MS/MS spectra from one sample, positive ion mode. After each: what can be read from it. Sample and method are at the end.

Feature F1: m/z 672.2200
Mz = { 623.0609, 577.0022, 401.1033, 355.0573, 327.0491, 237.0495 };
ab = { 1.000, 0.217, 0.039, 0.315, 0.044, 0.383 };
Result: Reads as siloxane background ion. This scan alone may not settle the call. RT = 13.9 min

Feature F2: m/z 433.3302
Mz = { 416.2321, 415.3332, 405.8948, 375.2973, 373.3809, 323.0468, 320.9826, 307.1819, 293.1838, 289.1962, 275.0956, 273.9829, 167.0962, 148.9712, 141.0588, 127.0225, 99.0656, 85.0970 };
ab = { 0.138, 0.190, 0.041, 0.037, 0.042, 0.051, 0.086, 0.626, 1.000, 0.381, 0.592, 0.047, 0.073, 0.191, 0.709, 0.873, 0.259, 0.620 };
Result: Best ion formula, uncertain: C27H45O4+. This scan alone may not settle the call. Some main peaks are unassigned, so the spectrum may be mixed. RT = 14.0 min

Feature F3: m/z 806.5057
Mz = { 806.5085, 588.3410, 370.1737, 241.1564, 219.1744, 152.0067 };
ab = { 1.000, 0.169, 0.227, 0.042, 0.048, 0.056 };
assignment = ["precursor", "", "C18H25N3NaO4+", "C15H22NaO+", "C15H23O+", "C3H3N3NaO3+"]
Result: [M+Na]+ of C48H69N3O6; a weak lead is CC(C)Cc1cc(Cn2c(=O)n(Cc3cc(CC(C)C)c(O)c(C(C)(C)C)c3)c(=O)n(Cc3cc(CC(C)C)c(O)c(C(C)(C)C)c3)c2=O)cc(C(C)(C)C)c1O or something close to it. RT = 14.1 min.
Candidates for C48H69N3O6 [M+Na]+, with the chance of each: 0.30 Irganox 3114, CC(C)(C)c1cc(Cn2c(=O)n(Cc3cc(C(C)(C)C)c(O)c(C(C)(C)C)c3)c(=O)n(Cc3cc(C(C)(C)C)c(O)c(C(C)(C)C)c3)c2=O)cc(C(C)(C)C)c1O; 0.03 CC(C)Cc1cc(Cn2c(=O)n(Cc3cc(CC(C)C)c(O)c(C(C)(C)C)c3)c(=O)n(Cc3cc(CC(C)C)c(O)c(C(C)(C)C)c3)c2=O)cc(C(C)(C)C)c1O; 0.67 none of these

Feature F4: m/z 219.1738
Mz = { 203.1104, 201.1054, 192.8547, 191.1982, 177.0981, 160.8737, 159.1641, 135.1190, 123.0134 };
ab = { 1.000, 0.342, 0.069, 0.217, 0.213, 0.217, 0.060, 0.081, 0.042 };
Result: Best ion formula, uncertain: C15H23O+. Some main peaks are unassigned, so the spectrum may be mixed. RT = 14.1 min

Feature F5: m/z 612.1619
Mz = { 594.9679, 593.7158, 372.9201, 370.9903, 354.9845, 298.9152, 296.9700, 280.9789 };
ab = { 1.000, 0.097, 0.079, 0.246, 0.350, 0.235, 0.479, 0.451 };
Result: Reads as siloxane background ion. This scan alone may not settle the call. RT = 14.1 min

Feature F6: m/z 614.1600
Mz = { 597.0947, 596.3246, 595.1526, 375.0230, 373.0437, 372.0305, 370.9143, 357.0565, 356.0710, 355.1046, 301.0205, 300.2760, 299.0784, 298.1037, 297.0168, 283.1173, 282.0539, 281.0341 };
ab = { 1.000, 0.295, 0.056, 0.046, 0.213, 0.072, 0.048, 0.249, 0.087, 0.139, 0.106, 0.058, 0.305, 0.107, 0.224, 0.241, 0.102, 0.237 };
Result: Reads as siloxane background ion. This scan alone may not settle the call. RT = 14.2 min

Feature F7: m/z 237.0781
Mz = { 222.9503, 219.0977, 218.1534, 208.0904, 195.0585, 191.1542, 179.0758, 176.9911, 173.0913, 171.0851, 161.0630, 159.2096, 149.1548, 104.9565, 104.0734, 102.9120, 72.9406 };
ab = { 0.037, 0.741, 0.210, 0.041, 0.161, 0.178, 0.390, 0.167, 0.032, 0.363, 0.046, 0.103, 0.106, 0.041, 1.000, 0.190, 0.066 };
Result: Best ion formula, uncertain: C12H14ClN2O+. This scan alone may not settle the call. Some main peaks are unassigned, so the spectrum may be mixed. RT = 14.2 min

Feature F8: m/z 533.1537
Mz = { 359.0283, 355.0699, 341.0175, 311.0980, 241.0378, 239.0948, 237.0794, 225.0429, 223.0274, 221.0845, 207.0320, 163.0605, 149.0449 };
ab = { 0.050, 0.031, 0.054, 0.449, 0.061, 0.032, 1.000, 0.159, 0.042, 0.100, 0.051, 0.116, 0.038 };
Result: Ranked ion formulas (unconfirmed): C20H29N4O11S+ (100% of fragment height). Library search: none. RT = 14.2 min

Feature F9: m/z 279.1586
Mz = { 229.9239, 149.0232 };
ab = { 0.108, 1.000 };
assignment = ["", "C8H5O3+ (C8H18O lost)"]
Result: C16H23O4+; most likely C16H22O4 as [M+H]+. No structure assigned. RT = 14.2 min.
Candidates for C16H22O4 [M+H]+, with the chance of each: 0.30 Dibutyl phthalate, CCCCOC(=O)c1ccccc1C(=O)OCCCC; 0.08 Diisobutyl phthalate, CC(C)COC(=O)c1ccccc1C(=O)OCC(C)C; 0.05 MEHP, CCCCC(CC)COC(=O)c1ccccc1C(=O)O; 0.05 Octyl hydrogen phthalate, CCCCCCCCOC(=O)c1ccccc1C(=O)O; 0.52 none of these

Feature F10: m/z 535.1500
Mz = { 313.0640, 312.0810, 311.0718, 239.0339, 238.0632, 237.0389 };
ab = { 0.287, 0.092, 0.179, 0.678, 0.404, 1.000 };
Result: Ranked ion formulas (unconfirmed): C19H27N4O14+ (93% of fragment height). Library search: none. RT = 14.3 min

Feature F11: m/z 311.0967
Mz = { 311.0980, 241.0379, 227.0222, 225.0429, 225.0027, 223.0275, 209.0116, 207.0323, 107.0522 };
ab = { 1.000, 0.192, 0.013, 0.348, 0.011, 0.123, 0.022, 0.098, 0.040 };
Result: Reads as siloxane background ion. RT = 14.3 min

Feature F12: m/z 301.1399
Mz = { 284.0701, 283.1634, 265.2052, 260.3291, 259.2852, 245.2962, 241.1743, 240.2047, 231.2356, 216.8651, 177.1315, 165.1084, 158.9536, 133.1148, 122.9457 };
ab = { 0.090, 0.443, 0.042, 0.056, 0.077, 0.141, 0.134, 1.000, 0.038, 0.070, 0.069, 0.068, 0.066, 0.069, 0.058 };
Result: Composition C16H22NaO4+; not identified further. This ion alone may not settle the call. Some main peaks are unassigned, so the spectrum may be mixed. RT = 14.4 min

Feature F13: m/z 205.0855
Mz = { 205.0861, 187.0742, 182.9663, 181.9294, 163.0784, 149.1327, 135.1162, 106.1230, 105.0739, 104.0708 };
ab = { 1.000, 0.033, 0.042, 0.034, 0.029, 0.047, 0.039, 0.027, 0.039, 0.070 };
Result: Best ion formula, uncertain: C12H13O3+. This scan alone may not settle the call. RT = 14.4 min

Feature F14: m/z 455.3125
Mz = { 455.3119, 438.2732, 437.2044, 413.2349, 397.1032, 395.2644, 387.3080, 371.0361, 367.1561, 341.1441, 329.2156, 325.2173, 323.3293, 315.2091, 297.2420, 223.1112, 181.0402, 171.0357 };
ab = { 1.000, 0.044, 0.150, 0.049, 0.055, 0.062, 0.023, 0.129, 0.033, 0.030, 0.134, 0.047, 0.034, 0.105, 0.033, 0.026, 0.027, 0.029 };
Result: Best ion formula, uncertain: C27H44NaO4+. This ion alone may not settle the call. RT = 14.5 min

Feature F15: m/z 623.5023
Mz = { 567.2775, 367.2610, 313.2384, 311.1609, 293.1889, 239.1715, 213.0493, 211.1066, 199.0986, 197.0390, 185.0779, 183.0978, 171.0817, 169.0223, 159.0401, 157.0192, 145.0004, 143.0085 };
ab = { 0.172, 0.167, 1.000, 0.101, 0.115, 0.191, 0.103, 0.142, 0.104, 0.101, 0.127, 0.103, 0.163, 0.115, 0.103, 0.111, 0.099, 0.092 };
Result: Composition C41H67O4+; not identified further. This scan alone may not settle the call. RT = 14.5 min

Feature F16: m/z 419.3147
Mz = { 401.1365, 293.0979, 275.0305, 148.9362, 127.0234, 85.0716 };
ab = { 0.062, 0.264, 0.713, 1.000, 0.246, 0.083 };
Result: Best ion formula, uncertain: C26H43O4+. This scan alone may not settle the call. Some main peaks are unassigned, so the spectrum may be mixed. RT = 14.6 min

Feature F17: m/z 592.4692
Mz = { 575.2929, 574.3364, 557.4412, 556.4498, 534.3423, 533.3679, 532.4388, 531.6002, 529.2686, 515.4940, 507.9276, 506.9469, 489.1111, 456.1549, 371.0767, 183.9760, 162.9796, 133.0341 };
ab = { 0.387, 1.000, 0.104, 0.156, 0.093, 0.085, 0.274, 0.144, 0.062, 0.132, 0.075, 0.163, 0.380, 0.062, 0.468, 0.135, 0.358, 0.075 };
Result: Composition C32H67NO6P+; not identified further. This scan alone may not settle the call. Some main peaks are unassigned, so the spectrum may be mixed. RT = 14.6 min

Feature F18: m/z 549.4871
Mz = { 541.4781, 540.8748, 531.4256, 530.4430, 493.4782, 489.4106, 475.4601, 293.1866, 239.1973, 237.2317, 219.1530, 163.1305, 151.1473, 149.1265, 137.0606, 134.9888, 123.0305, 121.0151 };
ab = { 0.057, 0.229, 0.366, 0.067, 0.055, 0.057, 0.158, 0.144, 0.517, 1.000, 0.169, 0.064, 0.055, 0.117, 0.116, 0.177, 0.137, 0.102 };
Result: Composition C35H65O4+; not identified further. This scan alone may not settle the call. Some main peaks are unassigned, so the spectrum may be mixed. RT = 14.7 min

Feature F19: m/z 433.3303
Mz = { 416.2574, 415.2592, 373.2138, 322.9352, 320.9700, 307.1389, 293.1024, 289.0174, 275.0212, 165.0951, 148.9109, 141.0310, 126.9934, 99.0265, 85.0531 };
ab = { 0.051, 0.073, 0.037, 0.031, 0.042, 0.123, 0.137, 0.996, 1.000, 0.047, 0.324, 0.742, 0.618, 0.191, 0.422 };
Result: Best ion formula, uncertain: C27H45O4+. This scan alone may not settle the call. Some main peaks are unassigned, so the spectrum may be mixed. RT = 14.8 min

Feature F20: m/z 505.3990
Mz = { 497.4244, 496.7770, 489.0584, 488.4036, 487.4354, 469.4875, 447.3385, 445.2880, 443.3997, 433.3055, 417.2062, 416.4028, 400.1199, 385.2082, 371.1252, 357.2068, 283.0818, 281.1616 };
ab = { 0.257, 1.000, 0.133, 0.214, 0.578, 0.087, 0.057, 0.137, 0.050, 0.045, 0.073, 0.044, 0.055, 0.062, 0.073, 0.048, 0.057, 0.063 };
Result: Best ion formula, uncertain: C30H53N2O4+. This scan alone may not settle the call. Some main peaks are unassigned, so the spectrum may be mixed. RT = 14.8 min

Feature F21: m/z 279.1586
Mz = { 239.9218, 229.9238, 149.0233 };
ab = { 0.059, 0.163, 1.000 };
assignment = ["", "", "C8H5O3+ (C8H18O lost)"]
Result: C16H23O4+; most likely C16H22O4 as [M+H]+. No structure assigned. RT = 14.9 min.
Candidates for C16H22O4 [M+H]+, with the chance of each: 0.30 Dibutyl phthalate, CCCCOC(=O)c1ccccc1C(=O)OCCCC; 0.08 Diisobutyl phthalate, CC(C)COC(=O)c1ccccc1C(=O)OCC(C)C; 0.05 MEHP, CCCCC(CC)COC(=O)c1ccccc1C(=O)O; 0.05 Octyl hydrogen phthalate, CCCCCCCCOC(=O)c1ccccc1C(=O)O; 0.52 none of these

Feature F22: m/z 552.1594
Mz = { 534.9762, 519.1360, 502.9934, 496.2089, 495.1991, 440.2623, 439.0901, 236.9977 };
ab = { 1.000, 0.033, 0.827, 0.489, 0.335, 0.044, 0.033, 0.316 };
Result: Reads as siloxane background ion. This scan alone may not settle the call. RT = 15.1 min

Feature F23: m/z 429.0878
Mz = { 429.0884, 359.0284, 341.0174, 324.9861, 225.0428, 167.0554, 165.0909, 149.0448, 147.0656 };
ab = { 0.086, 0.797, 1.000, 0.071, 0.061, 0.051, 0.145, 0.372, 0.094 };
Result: Reads as siloxane background ion. RT = 15.1 min

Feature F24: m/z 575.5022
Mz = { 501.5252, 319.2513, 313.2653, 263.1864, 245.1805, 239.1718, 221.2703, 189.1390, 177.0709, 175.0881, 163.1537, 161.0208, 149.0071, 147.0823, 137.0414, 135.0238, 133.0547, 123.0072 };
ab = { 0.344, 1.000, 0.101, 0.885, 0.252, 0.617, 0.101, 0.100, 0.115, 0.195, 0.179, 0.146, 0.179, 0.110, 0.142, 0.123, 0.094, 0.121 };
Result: Composition C37H67O4+; not identified further. This scan alone may not settle the call. Some main peaks are unassigned, so the spectrum may be mixed. RT = 15.2 min

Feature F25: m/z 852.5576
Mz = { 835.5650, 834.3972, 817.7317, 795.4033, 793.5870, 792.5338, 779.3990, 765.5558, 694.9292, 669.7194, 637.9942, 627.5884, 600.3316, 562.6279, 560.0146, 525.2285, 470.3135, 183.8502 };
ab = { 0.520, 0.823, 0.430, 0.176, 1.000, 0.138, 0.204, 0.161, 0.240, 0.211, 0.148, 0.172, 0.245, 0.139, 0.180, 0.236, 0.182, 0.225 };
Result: Best ion formula, uncertain: C43H83NO13P+. This ion alone may not settle the call. RT = 15.2 min

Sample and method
Sample origin: Homo sapiens
Mass spectrometer: LTQ Velos ETD
Study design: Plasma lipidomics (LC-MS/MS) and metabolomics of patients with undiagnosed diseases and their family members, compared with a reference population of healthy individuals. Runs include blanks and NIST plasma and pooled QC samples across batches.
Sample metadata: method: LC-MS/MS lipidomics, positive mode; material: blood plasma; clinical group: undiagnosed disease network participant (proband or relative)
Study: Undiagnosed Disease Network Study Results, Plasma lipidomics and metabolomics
